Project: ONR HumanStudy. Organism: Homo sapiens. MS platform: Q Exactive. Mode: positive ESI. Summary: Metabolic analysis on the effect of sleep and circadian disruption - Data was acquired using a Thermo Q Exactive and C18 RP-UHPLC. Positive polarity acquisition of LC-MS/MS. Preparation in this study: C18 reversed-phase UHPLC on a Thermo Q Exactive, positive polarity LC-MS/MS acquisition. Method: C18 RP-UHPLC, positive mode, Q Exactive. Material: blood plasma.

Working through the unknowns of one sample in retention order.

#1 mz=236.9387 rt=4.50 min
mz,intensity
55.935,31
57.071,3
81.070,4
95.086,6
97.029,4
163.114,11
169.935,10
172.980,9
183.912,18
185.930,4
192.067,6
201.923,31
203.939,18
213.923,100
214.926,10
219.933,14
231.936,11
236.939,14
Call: Reads as inorganic or metal-containing ion.

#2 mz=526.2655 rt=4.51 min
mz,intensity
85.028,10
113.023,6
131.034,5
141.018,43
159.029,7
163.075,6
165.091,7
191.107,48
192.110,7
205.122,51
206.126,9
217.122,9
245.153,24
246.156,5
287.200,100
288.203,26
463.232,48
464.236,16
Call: C26H40NO10+; most likely C26H36O10 as [M+NH4]+. No structure assigned. Class: Prenol lipids.
Assigned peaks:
  85.028 C4H5O2+
  113.023 C5H5O3+
  131.034 C5H7O4+
  141.018 C6H5O4+
  159.029 C6H7O5+
  163.075 C10H11O2+
  165.091 C10H13O2+
  191.107 C12H15O2+
  205.122 C13H17O2+
  217.122 C14H17O2+
  245.153 C16H21O2+
  287.200 C19H27O2+
  463.232 C25H35O8+ (CH5NO2 lost)

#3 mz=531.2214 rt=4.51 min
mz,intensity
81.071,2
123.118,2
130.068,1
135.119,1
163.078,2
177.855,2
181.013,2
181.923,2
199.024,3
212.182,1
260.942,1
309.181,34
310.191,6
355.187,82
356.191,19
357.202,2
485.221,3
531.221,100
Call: C26H36NaO10+; most likely C26H36O10 as [M+Na]+. No structure assigned.
Assigned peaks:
  309.181 C19H26NaO2+
  355.187 C20H28NaO4+
  531.221 precursor

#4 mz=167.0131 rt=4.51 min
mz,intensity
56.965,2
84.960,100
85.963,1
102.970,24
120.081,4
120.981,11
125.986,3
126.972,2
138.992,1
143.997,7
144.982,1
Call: Reads as inorganic or metal-containing ion.

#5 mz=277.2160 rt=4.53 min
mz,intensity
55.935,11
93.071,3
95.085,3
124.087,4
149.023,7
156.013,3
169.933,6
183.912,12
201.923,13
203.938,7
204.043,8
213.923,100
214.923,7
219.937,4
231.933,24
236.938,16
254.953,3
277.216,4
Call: Ion formula probably C18H29O2+. Much of the strong signal is not assigned to this ion.

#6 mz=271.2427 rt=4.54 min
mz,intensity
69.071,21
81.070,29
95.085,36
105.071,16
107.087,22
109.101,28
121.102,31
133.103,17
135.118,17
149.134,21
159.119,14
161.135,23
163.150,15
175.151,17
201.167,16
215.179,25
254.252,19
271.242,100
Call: The ion is C20H31+. A better scan would help confirm this.
Assigned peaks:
  69.071 C5H9+
  81.070 C6H9+
  95.085 C7H11+
  107.087 C8H11+
  109.101 C8H13+
  121.102 C9H13+
  215.179 C16H23+ (C4H8 lost)
  271.242 precursor

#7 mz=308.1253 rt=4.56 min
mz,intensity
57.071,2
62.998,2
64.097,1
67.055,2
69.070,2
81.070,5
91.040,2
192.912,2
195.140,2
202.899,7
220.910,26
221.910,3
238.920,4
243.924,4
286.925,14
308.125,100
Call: The ion is C17H19NNaO3+. This ion alone may not settle the call.

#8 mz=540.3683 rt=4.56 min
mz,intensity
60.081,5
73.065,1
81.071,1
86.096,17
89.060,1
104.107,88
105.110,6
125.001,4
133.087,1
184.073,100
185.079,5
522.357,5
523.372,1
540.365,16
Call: C26H55NO8P+; most likely C26H54NO8P as [M+H]+. No structure assigned. Class: Glycerophospholipids.
Assigned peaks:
  60.081 C3H10N+
  86.096 C5H12N+
  104.107 C5H14NO+
  184.073 C5H15NO4P+
  522.357 C26H53NO7P+ (H2O lost)
  540.365 precursor

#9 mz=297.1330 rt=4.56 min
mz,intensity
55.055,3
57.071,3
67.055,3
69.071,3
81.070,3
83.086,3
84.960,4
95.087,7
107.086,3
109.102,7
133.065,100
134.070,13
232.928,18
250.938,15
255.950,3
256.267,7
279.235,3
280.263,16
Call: C15H21O6+; most likely C15H20O6 as [M+H]+. No structure assigned.
Assigned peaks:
  95.087 C7H11+
  109.102 C8H13+
  133.065 C9H9O+

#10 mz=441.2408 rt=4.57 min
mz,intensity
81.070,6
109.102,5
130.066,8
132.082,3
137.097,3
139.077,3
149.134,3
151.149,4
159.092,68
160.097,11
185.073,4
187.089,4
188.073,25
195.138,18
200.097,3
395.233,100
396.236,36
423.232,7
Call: Low-mass fragments fit 159.092 C10H11N2+, 109.102 C8H13+, 81.070 C6H9+. Often a marker: 159.092 (tryptophan immonium); isomers are possible. Formula: undetermined. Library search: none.

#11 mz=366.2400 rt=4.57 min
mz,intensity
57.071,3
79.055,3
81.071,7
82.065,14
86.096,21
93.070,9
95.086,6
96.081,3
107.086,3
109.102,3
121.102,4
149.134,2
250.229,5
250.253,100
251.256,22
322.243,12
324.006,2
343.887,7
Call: C17H37NO5P+; most likely C17H36NO5P as [M+H]+. No structure assigned.

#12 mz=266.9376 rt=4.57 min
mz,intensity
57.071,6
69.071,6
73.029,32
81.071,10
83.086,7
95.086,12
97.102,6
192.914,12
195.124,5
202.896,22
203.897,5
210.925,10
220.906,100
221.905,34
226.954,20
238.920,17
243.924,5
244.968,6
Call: Reads as inorganic or metal-containing ion.

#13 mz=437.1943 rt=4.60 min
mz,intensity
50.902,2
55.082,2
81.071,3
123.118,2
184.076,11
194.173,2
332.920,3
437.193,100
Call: Low-mass fragments fit 123.118 C9H15+, 81.071 C6H9+. Formula: undetermined. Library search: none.

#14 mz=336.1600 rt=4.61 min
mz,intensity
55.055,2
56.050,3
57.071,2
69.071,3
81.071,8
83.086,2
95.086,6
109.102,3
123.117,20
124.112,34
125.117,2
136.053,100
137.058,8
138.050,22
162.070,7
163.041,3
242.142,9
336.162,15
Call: Ion formula probably C15H27ClNO5+.
Assigned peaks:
  81.071 C6H9+
  95.086 C7H11+
  123.117 C9H15+
  124.112 C8H14N+
  136.053 C5H11ClNO+
Chance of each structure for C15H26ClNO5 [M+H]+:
  CC1(C)CC(OC(=O)CCC(=O)O)CC(C)(C)N1OCCCl (in silico) (0.15)
  something else (0.85)

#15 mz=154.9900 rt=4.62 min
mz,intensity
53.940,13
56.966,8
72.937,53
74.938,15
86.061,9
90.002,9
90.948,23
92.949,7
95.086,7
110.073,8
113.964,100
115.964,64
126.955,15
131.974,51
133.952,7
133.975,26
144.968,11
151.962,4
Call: Reads as inorganic or metal-containing ion.

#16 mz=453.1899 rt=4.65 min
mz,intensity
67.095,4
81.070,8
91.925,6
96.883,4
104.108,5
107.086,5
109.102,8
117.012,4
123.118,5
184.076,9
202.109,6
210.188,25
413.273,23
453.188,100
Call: Low-mass fragments fit 123.118 C9H15+, 109.102 C8H13+, 107.086 C8H11+, 104.108 C5H14NO+, 81.070 C6H9+. Often a marker: 104.108 (choline); isomers are possible. Formula: undetermined. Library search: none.

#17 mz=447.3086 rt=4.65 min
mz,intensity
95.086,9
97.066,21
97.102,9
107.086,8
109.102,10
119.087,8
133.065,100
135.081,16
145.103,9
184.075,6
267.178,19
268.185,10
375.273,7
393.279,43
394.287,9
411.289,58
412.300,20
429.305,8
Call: [M+H]+ of C27H42O5; best candidate, uncertain: 7alpha,12alpha-dihydroxy-3-oxocholest-4-en-27-oic acid, CC(CCCC(C)C1CCC2C3C(O)CC4=CC(=O)CCC4(C)C3CC(O)C12C)C(=O)O. A better scan would help confirm this.
Assigned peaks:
  95.086 C7H11+
  97.066 C6H9O+
  97.102 C7H13+
  107.086 C8H11+
  109.102 C8H13+
  119.087 C9H11+
  133.065 C9H9O+
  135.081 C9H11O+
  393.279 C27H37O2+ (3 H2O lost)
  411.289 C27H39O3+ (2 H2O lost)
Chance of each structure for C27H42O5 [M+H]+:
  7alpha,12alpha-dihydroxy-3-oxocholest-4-en-27-oic acid, CC(CCCC(C)C1CCC2C3C(O)CC4=CC(=O)CCC4(C)C3CC(O)C12C)C(=O)O (0.58)
  CC(CCC(=O)C(C)(C)O)C1CCC2C3C(O)CC4=CC(=O)CCC4(C)C3CC(O)C12C (0.04)
  something else (0.38)

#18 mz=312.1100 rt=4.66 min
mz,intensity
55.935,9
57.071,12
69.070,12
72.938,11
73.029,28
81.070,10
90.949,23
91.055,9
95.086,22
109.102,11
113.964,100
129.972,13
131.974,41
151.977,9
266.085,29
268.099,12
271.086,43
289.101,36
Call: Ion formula probably C18H15N3NaO+. This ion alone may not settle the call. Much of the strong signal is not assigned to this ion.

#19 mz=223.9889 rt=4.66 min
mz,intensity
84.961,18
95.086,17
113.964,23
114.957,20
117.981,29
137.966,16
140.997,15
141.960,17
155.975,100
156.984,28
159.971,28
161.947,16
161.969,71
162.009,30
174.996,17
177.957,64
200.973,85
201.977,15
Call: Reads as inorganic or metal-containing ion. A better scan would help confirm this.

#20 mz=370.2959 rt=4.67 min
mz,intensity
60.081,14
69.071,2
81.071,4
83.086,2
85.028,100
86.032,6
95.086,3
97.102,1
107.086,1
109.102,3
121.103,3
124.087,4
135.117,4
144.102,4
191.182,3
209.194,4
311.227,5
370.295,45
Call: C21H40NO4+; most likely C21H40NO4 as [M]+. No structure assigned. Class: Fatty Acyls.
Assigned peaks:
  60.081 C3H10N+
  85.028 C4H5O2+
  135.117 C10H15+
  144.102 C7H14NO2+
  370.295 precursor

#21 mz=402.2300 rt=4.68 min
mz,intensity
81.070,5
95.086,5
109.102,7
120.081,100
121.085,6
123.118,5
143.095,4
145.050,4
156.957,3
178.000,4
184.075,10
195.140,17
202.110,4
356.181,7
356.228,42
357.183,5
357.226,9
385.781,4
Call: C23H32NO5+; most likely C23H31NO5 as [M+H]+. No structure assigned. Class: Carboxylic acids and derivatives.
Assigned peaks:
  81.070 C6H9+
  95.086 C7H11+
  109.102 C8H13+
  120.081 C8H10N+
  123.118 C9H15+
  184.075 C12H10NO+

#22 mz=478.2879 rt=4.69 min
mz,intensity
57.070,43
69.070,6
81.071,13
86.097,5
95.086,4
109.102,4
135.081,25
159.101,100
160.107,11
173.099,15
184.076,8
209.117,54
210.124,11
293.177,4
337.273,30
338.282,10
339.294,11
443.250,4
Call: Low-mass fragments fit 81.071 C6H9+, 69.070 C5H9+, 57.070 C4H9+. Formula: undetermined. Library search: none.

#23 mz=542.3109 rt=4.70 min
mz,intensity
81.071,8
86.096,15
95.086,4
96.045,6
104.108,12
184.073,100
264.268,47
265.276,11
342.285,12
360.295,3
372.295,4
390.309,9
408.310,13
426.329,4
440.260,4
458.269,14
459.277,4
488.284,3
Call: Ion formula probably C24H49NO10P+. A better scan would help confirm this.
Assigned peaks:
  81.071 C6H9+
  86.096 C5H12N+
  95.086 C7H11+
  96.045 C5H6NO+
  104.108 C5H14NO+
  184.073 C5H15NO4P+
  264.268 C18H34N+
  458.269 C23H41NO6P+ (CH8O4 lost)

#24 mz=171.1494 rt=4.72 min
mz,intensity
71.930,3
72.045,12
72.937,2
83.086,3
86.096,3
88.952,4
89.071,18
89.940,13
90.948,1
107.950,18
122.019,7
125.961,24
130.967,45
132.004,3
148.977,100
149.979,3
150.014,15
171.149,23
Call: Ion formula probably C9H19N2O+. Much of the strong signal is not assigned to this ion.

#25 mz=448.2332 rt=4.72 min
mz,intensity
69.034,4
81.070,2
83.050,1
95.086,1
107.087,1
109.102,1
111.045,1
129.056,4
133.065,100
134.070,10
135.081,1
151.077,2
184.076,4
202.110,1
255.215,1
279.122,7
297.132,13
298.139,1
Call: C24H34NO7+; most likely C24H30O7 as [M+NH4]+. No structure assigned. Class: Benzene and substituted derivatives.
Assigned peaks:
  133.065 C9H9O+
  279.122 C15H19O5+
  297.132 C15H21O6+
